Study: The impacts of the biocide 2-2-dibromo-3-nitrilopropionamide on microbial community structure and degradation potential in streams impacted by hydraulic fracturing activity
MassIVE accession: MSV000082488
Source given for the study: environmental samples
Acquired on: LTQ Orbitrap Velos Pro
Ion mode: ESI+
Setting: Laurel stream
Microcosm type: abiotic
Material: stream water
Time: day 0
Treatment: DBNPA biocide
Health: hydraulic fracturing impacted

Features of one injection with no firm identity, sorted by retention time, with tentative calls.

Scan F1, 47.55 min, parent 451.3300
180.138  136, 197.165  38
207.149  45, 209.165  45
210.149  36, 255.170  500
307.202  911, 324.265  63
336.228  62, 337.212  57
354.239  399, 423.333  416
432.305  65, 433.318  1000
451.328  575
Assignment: Ranked ion formulas (unconfirmed): C24H43N4O4+ (96% of fragment height). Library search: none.

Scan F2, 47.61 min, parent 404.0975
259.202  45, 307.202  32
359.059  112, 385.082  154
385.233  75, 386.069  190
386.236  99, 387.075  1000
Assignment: Ranked ion formulas (unconfirmed): C20H22NO4S2+ (32% of fragment height); C19H19ClN3O5+ (41% of fragment height). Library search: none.

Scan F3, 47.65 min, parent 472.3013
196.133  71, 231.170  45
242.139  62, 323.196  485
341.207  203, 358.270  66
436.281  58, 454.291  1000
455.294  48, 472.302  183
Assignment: Mass differences fit H2O to 454.291. Ranked ion formulas (unconfirmed): C23H42N3O7+ (95% of fragment height). Top candidate: [M+H]+ of C23H41N3O7. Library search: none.

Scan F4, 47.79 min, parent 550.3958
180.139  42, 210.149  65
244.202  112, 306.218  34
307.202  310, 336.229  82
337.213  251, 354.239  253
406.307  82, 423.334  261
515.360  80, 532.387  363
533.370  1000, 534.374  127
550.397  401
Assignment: Mass differences fit NH3 to 533.370, H2O to 532.387. C29H52N5O5+; most likely C29H51N5O5 as [M+H]+. No structure assigned.

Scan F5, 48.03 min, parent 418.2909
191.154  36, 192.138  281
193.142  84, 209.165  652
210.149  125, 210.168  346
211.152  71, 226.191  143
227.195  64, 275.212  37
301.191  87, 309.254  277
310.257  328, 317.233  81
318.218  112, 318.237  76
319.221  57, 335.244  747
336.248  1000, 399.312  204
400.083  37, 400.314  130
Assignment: Ranked ion formulas (unconfirmed): C20H40N3O6+ (72% of fragment height). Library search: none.

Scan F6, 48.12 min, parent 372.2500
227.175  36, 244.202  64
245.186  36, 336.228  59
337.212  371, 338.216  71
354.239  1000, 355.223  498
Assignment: Mass differences fit NH3 to 355.223, H2O to 354.239, H2O + NH3 to 337.212. C18H34N3O5+; most likely C18H33N3O5 as [M+H]+. No structure assigned.

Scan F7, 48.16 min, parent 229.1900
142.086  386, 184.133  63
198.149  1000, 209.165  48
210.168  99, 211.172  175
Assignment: Mass differences fit CH5N to 198.149. Best ion formula, uncertain: C12H25N2O2+.

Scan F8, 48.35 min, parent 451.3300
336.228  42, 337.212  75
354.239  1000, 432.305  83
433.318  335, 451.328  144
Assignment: Best ion formula, uncertain: C24H43N4O4+.
Ranked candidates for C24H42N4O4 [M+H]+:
- O=C1CCCCC(=O)NCCCCCCNC(=O)CCCCC(=O)NCCCCC=CN1 (in silico): 0.12
- something else: 0.88

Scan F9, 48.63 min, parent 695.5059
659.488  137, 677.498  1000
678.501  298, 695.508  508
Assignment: Mass differences fit H2O to 677.498, 2 H2O to 659.488. Best ion formula, uncertain: C36H67N6O7+.

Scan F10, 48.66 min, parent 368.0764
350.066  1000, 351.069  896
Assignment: Mass differences fit H2O to 350.066. Ranked ion formulas (unconfirmed): C14H19KNO8+ (79% of fragment height). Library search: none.

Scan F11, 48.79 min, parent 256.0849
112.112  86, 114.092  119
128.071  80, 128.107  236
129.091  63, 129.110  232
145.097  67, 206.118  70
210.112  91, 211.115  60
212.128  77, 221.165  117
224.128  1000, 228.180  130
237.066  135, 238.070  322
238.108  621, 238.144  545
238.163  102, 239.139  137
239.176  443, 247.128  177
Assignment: Low-mass fragments fit 112.112 C7H14N+. Formula: undetermined. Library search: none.

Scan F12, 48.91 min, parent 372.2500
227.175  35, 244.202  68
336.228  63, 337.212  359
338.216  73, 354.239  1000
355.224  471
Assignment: Mass differences fit NH3 to 355.224, H2O to 354.239, H2O + NH3 to 337.212. C18H34N3O5+; most likely C18H33N3O5 as [M+H]+. No structure assigned.

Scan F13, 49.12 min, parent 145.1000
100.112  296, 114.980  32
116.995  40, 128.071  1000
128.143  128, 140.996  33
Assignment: Formula: undetermined. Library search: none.

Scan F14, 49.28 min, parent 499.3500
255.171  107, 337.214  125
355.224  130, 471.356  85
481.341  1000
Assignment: Mass differences fit H2O to 481.341. Ranked ion formulas (unconfirmed): C28H48N2NaO4+ (100% of fragment height); C23H52N2O7P+ (100% of fragment height); C25H47N4O6+ (100% of fragment height). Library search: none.

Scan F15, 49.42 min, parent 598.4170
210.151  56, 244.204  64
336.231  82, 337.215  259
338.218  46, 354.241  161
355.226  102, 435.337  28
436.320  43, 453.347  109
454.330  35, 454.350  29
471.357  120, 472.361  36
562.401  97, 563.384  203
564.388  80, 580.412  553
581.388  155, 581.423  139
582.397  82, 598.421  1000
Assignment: C30H56N5O7+; most likely C30H55N5O7 as [M+H]+. No structure assigned.

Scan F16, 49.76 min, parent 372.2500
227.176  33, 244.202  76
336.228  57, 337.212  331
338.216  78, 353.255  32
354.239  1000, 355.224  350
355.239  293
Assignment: Mass differences fit NH3 to 355.224, H2O to 354.239, H2O + NH3 to 337.212. C18H34N3O5+; most likely C18H33N3O5 as [M+H]+. No structure assigned.

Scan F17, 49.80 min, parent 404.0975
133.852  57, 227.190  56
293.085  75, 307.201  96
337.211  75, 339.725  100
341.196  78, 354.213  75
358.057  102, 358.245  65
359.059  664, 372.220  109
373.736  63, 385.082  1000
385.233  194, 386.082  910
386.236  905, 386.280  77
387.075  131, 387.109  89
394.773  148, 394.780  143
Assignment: Mass differences fit C2H6O to 358.057. Formula: undetermined. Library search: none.

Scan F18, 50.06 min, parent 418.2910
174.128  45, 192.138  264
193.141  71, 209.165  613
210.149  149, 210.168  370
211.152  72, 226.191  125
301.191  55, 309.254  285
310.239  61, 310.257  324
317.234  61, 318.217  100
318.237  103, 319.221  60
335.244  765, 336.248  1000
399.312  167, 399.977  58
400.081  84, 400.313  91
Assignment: Ranked ion formulas (unconfirmed): C20H40N3O6+ (69% of fragment height). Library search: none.

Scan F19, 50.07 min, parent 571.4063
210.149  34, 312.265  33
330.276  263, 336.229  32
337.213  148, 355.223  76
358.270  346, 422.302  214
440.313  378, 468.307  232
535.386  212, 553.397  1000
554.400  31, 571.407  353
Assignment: Mass differences fit H2O to 553.397, 2 H2O to 535.386. Ranked ion formulas (unconfirmed): C29H55N4O7+ (97% of fragment height). Top candidate: [M+H]+ of C29H54N4O7. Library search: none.

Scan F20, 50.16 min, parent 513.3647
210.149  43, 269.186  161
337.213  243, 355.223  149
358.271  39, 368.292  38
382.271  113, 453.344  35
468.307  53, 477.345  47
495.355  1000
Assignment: Mass differences fit H2O to 495.355. Ranked ion formulas (unconfirmed): C29H50N2NaO4+ (100% of fragment height); C26H49N4O6+ (100% of fragment height). Top candidate: [M+Na]+ of C29H50N2O4. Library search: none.

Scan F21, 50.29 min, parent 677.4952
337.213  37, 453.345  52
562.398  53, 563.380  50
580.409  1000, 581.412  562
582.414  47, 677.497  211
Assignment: Ranked ion formulas (unconfirmed): C35H69N2O10+ (94% of fragment height). Top candidate: [M+H]+ of C35H68N2O10. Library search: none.

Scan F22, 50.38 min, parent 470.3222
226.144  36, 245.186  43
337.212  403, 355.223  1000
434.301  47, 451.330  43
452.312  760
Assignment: Mass differences fit H2O to 452.312. C24H44N3O6+; most likely C24H43N3O6 as [M+H]+. No structure assigned.
